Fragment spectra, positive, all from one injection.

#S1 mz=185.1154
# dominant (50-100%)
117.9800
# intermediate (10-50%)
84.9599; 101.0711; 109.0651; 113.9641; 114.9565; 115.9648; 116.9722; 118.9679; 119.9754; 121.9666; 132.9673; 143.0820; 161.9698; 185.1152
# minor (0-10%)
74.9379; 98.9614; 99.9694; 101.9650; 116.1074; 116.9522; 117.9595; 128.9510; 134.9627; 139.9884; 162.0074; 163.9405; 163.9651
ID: Reads as inorganic or metal-containing ion. This scan alone may not settle the call. tR 5.9 min.

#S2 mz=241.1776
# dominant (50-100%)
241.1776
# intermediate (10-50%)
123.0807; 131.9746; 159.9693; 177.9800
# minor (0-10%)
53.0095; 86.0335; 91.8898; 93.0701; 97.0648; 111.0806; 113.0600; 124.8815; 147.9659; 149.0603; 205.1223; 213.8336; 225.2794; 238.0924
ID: Ion formula C12H26NaO3+; adduct and structure open. Another ion of the same compound would help confirm this. tR 3.5 min.

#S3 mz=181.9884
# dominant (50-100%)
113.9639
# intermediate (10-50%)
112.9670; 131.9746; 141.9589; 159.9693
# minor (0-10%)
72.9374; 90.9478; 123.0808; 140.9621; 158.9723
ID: Reads as inorganic or metal-containing ion. tR 3.8 min.

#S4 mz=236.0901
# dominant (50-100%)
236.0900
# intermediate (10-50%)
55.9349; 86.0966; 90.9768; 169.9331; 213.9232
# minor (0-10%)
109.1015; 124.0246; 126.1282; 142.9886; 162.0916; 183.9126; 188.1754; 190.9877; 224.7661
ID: Low-mass fragments fit 109.1015 C8H13+, 86.0966 C5H12N+. Often a marker: 86.0966 (leucine or isoleucine immonium); isomers are possible. tR 0.5 min.

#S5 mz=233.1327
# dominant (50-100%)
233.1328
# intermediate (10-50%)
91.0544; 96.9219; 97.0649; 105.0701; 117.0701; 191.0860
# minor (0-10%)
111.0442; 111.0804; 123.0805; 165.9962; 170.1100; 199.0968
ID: Tentative composition C18H17+. This scan alone may not settle the call. tR 3.8 min.
Assigned peaks: 91.0544: C7H7+ (C11H10 lost); 105.0701: C8H9+ (C10H8 lost); 117.0701: C9H9+ (C9H8 lost); 170.1100: C13H14+•; 191.0860: C15H11+ (C3H6 lost); 233.1328: C18H17+ (precursor)

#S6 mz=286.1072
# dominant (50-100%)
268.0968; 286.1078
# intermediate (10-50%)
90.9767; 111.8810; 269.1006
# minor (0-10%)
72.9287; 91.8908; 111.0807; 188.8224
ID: [M+H]+ of C16H15NO4, probably Coumarin 343, O=C(O)c1cc2cc3c4c(c2oc1=O)CCCN4CCC3. Likely class: Coumarins and derivatives. tR 4.6 min.
Assigned peaks: 111.0807: C7H11O+ (C9H5NO3 lost); 268.0968: C16H14NO3+ (H2O lost); 286.1078: C16H16NO4+ (precursor)
Structure candidates for C16H15NO4 [M+H]+, most likely first: 72% Coumarin 343, O=C(O)c1cc2cc3c4c(c2oc1=O)CCCN4CCC3; 28% other

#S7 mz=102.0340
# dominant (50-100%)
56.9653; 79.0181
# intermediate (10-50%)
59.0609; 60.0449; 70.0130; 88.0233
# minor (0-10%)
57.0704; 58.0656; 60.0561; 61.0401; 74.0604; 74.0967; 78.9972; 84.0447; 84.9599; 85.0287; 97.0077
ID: No annotation. tR 3.6 min.

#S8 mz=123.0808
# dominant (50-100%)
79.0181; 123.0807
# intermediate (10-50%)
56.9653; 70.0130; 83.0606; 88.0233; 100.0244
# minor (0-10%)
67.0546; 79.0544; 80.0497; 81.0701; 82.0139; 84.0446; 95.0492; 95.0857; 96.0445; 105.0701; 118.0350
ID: Likely formula C8H10O ([M+H]+, ion C8H11O+). tR 3.8 min.

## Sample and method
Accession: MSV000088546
